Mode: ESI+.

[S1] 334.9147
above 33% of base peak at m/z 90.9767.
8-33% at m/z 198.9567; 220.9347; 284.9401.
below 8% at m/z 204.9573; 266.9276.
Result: Likely inorganic or metal-containing ion. Observed at 41 s.

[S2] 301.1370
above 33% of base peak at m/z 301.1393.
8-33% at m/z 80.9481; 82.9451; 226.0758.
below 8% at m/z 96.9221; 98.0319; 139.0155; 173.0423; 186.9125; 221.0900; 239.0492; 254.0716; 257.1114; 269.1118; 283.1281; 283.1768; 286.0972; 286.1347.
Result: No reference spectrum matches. Formula: undetermined. Mass differences fit CH4O to 269.1118. Observed at 46 s.

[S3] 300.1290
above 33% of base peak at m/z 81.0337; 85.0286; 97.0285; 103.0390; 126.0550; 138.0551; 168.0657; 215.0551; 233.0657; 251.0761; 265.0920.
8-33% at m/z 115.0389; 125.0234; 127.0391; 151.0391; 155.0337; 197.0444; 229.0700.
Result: Tentative composition C10H22NO9+. Observed at 55 s.

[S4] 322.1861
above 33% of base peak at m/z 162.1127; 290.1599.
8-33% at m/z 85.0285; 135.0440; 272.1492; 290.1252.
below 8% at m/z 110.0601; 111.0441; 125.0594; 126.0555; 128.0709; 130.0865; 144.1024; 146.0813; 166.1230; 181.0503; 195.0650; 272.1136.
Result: Tentative composition C14H28NO7+. Observed at 73 s.

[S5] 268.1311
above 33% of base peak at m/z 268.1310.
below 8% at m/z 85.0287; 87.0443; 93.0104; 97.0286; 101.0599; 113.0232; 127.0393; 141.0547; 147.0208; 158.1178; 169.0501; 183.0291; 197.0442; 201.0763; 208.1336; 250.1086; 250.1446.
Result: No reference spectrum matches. Formula: undetermined. Low-mass fragments fit 158.1178 C8H16NO2+, 141.0547 C7H9O3+, 127.0393 C6H7O3+, 97.0286 C5H5O2+, 87.0443 C4H7O2+. Observed at 80 s.

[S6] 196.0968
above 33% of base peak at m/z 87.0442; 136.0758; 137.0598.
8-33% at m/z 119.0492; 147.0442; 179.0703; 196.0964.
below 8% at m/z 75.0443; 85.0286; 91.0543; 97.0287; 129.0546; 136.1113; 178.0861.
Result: [M+H]+ of C10H13NO3; best candidate, uncertain: Tyrosine methyl ester, COC(=O)C(N)Cc1ccc(O)cc1. Observed at 93 s.
Ranked candidates for C10H13NO3 [M+H]+: 0.54 Tyrosine methyl ester, COC(=O)C(N)Cc1ccc(O)cc1 | 0.03 methyl 2-amino-3-(2-hydroxyphenyl)propanoate, COC(=O)C(N)Cc1ccccc1O | 0.43 other

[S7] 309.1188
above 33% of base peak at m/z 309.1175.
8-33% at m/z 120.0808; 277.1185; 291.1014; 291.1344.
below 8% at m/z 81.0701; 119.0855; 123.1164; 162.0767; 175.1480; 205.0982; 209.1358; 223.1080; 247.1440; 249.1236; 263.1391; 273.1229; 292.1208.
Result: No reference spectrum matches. Formula: undetermined. Low-mass fragments fit 162.0767 C6H12NO4+, 120.0808 C8H10N+, 81.0701 C6H9+. Commonly read as 120.0808 (phenylalanine immonium), though other structures fit. Observed at 174 s.

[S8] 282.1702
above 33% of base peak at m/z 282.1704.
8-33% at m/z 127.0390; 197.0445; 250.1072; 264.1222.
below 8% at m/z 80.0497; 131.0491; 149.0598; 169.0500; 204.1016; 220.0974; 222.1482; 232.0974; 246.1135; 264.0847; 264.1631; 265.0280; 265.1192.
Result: Peaks explained: 220.0974 C12H14NO3+, 127.0390 C6H7O3+. C15H24NO4+; most likely C15H23NO4 as [M+H]+. No structure assigned. Observed at 189 s.

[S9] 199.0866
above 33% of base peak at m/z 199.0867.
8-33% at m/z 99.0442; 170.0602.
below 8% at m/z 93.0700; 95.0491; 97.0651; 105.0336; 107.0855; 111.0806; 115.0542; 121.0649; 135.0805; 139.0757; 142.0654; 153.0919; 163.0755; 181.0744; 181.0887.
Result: C12H11N2O+; most likely C12H10N2O as [M+H]+. No structure assigned. Observed at 210 s.

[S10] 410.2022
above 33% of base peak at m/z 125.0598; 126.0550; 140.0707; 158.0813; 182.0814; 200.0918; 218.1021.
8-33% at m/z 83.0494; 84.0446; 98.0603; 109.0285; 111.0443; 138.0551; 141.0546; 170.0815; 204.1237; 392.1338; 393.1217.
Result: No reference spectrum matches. Formula candidates: C17H32NO10+, score 0.86. Low-mass fragments fit 158.0813 C7H12NO3+, 141.0546 C7H9O3+, 140.0707 C7H10NO2+, 126.0550 C6H8NO2+, 125.0598 C7H9O2+. Observed at 210 s.

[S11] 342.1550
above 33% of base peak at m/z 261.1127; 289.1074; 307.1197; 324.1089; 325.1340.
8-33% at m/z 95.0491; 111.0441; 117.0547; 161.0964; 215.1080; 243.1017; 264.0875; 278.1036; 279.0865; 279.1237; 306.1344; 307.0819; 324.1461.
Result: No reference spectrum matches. Formula: undetermined. Mass differences fit 2 H2O to 306.1344. Low-mass fragments fit 117.0547 C5H9O3+, 111.0441 C6H7O2+, 95.0491 C6H7O+. Observed at 224 s.

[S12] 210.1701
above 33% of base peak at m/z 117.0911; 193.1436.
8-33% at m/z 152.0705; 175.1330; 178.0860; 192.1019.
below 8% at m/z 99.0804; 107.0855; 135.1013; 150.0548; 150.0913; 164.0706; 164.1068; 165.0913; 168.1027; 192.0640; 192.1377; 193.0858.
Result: C9H24NO4+; most likely C9H20O4 as [M+NH4]+. No structure assigned. Likely class: Organooxygen compounds. A better scan would help confirm this. Observed at 226 s.

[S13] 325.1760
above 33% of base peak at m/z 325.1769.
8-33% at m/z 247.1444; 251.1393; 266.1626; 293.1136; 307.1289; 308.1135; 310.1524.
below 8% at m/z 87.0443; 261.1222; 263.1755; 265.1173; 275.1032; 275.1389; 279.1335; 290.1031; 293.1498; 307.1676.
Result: Tentative composition C16H25N2O5+. Observed at 226 s.

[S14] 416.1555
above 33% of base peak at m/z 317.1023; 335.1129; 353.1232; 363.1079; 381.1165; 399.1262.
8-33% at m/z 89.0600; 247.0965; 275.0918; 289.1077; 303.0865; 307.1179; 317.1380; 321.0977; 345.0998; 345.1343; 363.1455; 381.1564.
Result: C18H26NO10+; most likely C18H22O10 as [M+NH4]+. No structure assigned. Observed at 236 s.

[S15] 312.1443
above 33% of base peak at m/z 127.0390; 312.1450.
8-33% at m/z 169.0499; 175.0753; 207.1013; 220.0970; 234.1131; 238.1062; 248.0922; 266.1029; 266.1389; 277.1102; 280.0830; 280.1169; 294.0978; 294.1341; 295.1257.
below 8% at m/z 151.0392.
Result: C15H22NO6+; most likely C15H21NO6 as [M+H]+. No structure assigned. Observed at 239 s.
Ranked candidates for C15H21NO6 [M+H]+: 0.16 Domoic acid, CC(=CC=CC(C)C(=O)O)C1CNC(C(=O)O)C1CC(=O)O | 0.84 other

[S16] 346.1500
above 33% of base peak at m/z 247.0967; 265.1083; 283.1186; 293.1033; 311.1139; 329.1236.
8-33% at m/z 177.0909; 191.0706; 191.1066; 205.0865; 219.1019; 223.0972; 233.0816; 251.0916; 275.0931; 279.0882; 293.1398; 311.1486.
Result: C15H24NO8+; most likely C15H20O8 as [M+NH4]+. No structure assigned. Observed at 242 s.

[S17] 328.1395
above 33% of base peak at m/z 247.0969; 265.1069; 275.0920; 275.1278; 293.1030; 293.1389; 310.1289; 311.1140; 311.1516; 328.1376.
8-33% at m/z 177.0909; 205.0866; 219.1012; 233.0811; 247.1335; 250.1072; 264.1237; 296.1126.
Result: The ion is C15H22NO7+. Observed at 248 s.

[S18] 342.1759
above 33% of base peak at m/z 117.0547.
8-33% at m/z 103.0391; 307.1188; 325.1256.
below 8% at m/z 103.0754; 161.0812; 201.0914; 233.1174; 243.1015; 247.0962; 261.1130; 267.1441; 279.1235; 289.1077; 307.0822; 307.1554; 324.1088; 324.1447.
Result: Tentatively COC(=O)COCCOCCOCCOCCOCC(=O)O or a related isomer (C13H24O9, [M+NH4]+). Likely class: Carboxylic acids and derivatives. Observed at 260 s.
Ranked candidates for C13H24O9 [M+NH4]+: 0.24 COC(=O)COCCOCCOCCOCCOCC(=O)O | 0.76 other

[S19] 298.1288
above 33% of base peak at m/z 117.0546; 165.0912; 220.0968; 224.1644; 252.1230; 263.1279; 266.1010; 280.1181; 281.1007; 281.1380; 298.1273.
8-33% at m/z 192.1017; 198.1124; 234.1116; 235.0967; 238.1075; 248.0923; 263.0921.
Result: C14H20NO6+; most likely C14H19NO6 as [M+H]+. No structure assigned. Observed at 261 s.

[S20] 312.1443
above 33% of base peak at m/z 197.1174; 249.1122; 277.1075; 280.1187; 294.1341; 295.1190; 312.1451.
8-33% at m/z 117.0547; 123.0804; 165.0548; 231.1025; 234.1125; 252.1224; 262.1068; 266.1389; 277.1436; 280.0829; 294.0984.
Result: The ion is C15H22NO6+. Observed at 276 s.

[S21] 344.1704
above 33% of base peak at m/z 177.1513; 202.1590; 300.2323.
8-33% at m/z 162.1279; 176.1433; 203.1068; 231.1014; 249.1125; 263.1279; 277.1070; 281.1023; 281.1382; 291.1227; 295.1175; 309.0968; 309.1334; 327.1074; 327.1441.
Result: The ion is C16H26NO7+. Observed at 310 s.

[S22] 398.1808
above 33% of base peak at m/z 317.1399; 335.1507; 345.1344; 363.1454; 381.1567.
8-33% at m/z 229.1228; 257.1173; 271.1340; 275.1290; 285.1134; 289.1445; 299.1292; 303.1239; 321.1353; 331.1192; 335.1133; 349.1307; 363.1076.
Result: Peaks explained: 345.1344 C19H21O6+, 335.1133 C17H19O7+, 303.1239 C17H19O5+, 289.1445 C17H21O4+, 271.1340 C17H19O3+, 257.1173 C16H17O3+. C19H28NO8+; most likely C19H24O8 as [M+NH4]+. No structure assigned. Observed at 313 s.

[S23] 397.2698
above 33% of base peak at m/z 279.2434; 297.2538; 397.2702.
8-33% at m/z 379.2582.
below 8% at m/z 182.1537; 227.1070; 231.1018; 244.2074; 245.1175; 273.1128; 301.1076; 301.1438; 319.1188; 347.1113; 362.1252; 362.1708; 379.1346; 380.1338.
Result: C21H37N2O5+; most likely C21H36N2O5 as [M+H]+. No structure assigned. A better scan would help confirm this. Observed at 330 s.

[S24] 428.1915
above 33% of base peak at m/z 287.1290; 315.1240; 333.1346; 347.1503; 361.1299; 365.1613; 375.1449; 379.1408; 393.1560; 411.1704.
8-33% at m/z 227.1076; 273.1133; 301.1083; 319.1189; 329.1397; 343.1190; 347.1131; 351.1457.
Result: Fragments: 375.1449 C20H23O7+, 315.1240 C18H19O5+. C20H30NO9+; most likely C20H26O9 as [M+NH4]+. No structure assigned. Observed at 335 s.

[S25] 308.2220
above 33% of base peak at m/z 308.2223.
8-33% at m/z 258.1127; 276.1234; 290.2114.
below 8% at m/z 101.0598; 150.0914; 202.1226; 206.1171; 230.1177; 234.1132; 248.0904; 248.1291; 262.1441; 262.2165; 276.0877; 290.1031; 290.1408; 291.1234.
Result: C18H30NO3+; most likely C18H29NO3 as [M+H]+. No structure assigned. Observed at 353 s.

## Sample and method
Source given for the study: environmental samples
Study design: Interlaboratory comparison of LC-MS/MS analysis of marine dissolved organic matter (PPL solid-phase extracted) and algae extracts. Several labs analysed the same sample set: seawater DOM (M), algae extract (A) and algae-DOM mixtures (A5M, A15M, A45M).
This injection: method: laboratory 1; extract: PPL solid-phase extraction; material: marine dissolved organic matter, PPL extract
Dataset: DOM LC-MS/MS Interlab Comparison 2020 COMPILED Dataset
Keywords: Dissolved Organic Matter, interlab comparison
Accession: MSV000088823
